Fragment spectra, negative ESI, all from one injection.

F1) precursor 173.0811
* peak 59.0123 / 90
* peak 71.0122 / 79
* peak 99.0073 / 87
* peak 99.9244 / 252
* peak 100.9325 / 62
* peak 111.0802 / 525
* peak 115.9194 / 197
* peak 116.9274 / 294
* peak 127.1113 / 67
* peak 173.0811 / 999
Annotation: Likely inorganic or metal-containing ion. (p = 0.80). RT 4.4 min. CE 21.5.

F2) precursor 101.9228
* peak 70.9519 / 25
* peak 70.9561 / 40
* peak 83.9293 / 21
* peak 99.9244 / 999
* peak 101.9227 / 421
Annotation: Likely inorganic or metal-containing ion. A better scan would help confirm this. (p = 0.78) The spectrum may be mixed. RT 4.4 min. CE 21.5.

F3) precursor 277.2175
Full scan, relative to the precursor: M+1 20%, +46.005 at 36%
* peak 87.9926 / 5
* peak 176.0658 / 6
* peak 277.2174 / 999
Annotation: Best ion formula, uncertain: C18H29O2-. A better scan would help confirm this. RT 4.4 min. CE 21.5.

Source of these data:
Sample origin: Solanum lycopersicum
Acquired on: Thermo Q Exactive Plus Orbitrap
Extract: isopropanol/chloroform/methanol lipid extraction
Strain: Moneymaker
Treatment: hypoxia (48 h waterlogging)
Method: C30 reversed phase, negative mode
Material: roots
Project: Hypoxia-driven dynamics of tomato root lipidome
